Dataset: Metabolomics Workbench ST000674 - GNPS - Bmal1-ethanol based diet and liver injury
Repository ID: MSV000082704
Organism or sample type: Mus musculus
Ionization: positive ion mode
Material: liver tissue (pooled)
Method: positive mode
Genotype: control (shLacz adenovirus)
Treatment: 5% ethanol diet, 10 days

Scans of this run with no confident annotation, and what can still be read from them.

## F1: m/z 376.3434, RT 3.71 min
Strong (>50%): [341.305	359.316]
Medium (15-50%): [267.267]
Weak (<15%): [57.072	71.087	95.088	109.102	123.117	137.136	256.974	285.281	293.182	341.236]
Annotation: Tentative composition C21H46NO4+. Another ion of the same compound would help confirm this.

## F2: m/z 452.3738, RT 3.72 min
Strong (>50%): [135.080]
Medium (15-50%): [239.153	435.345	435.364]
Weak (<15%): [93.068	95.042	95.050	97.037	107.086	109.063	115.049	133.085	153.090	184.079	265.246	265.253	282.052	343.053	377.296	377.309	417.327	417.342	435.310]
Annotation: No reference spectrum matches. No formula scored well. Low-mass fragments fit 107.086 C8H11+, 95.050 C6H7O+.

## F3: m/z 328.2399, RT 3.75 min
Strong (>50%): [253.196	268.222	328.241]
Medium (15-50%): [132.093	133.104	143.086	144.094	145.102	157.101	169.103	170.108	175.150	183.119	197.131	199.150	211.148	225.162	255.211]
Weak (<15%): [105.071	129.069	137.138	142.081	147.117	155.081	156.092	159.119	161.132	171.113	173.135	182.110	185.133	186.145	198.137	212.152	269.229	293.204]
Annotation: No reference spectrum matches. No formula scored well. Mass differences fit H2O + NH3 to 293.204. Low-mass fragments fit 169.103 C13H13+, 145.102 C11H13+, 143.086 C11H11+.

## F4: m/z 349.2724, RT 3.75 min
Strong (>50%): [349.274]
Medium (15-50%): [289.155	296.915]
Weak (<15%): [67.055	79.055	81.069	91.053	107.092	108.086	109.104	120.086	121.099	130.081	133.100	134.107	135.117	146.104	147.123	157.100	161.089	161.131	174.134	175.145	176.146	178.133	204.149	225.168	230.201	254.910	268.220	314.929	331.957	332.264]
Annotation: Tentative composition C22H37O3+.

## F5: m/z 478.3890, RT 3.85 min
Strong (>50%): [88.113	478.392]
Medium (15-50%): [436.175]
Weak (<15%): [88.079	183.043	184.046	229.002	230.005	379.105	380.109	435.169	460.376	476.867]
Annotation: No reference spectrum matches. Ranked ion formulas (unconfirmed): C29H52NO4+ (29% of fragment height). Low-mass fragments fit 88.113 C5H14N+.

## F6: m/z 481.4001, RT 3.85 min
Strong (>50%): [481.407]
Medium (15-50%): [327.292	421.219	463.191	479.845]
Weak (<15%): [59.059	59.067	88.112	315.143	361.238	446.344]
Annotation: Tentative composition C28H53N2O4+. Another ion of the same compound would help confirm this.

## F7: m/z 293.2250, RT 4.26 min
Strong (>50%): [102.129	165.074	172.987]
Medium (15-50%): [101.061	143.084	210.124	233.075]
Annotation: Tentative composition C22H29+. Another ion of the same compound would help confirm this.

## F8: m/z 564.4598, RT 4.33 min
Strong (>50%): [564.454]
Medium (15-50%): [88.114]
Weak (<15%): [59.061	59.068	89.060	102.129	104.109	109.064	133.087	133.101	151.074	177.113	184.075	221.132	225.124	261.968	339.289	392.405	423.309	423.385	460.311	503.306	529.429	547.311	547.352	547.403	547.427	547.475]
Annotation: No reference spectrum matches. No formula scored well. Low-mass fragments fit 133.087 C6H13O3+, 89.060 C4H9O2+.

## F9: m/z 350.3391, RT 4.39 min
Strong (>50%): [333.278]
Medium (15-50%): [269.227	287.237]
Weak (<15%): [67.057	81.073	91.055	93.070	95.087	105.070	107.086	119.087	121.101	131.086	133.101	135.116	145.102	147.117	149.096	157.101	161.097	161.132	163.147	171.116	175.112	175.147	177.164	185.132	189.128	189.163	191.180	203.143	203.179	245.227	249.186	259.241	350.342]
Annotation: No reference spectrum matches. No formula scored well. Low-mass fragments fit 147.117 C11H15+, 133.101 C10H13+, 121.101 C9H13+.

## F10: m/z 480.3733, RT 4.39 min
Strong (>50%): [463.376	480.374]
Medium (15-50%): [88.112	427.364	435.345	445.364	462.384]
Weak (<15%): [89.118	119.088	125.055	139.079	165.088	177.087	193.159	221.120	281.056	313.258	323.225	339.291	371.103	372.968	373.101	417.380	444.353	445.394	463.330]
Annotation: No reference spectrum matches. No formula scored well. Mass differences fit 2 H2O to 444.353. Low-mass fragments fit 88.112 C5H14N+.

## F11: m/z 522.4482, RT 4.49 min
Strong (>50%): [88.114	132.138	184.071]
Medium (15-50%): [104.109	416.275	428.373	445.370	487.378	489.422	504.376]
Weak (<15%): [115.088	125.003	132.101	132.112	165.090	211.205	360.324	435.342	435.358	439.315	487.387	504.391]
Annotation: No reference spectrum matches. No formula scored well. Low-mass fragments fit 132.138 C7H18NO+, 115.088 C5H11N2O+.

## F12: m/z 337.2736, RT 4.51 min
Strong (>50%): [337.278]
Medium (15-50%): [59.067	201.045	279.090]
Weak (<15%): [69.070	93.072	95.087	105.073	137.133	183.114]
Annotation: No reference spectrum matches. No formula scored well. Low-mass fragments fit 137.133 C10H17+, 69.070 C5H9+.

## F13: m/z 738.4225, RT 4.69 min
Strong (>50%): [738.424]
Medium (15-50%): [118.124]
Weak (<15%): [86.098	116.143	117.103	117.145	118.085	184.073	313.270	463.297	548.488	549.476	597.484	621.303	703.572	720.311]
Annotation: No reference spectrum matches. No formula scored well. Low-mass fragments fit 118.124 C6H16NO+, 116.143 C7H18N+.

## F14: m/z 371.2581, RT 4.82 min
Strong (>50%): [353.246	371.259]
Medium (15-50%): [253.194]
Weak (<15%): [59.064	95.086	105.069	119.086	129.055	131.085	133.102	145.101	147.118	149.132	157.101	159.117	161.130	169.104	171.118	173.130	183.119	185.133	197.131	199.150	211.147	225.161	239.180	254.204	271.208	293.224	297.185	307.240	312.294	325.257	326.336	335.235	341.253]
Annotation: Tentatively 3alpha,6beta,7beta-Trihydroxy-5beta-chol-22-en-24-oic Acid, CC(C=CC(=O)O)C1CCC2C3C(O)C(O)C4CC(O)CCC4(C)C3CCC12C or a related isomer (C24H38O5, [M+H-2H2O]+).
Ranked candidates: 3alpha,6beta,7beta-Trihydroxy-5beta-chol-22-en-24-oic Acid, CC(C=CC(=O)O)C1CCC2C3C(O)C(O)C4CC(O)CCC4(C)C3CCC12C as [M+H-2H2O]+, p=23% | 3beta-Hydroxychola-5,16,22-trien-24-oic Acid, CC(C=CC(=O)O)C1=CCC2C3CC=C4CC(O)CCC4(C)C3CCC12C as [M+H]+, p=3% | something else, p=74%

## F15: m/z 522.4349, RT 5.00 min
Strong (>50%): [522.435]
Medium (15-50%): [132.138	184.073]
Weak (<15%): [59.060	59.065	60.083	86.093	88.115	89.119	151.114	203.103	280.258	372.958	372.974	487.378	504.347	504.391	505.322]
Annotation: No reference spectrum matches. No formula scored well. Low-mass fragments fit 132.138 C7H18NO+, 59.060 C2H7N2+.

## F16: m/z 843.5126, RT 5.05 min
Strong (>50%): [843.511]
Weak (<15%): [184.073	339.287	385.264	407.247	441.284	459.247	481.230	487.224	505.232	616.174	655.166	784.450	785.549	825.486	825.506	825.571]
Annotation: C46H77NaO10P+; most likely C46H77O10P as [M+Na]+. No structure assigned.
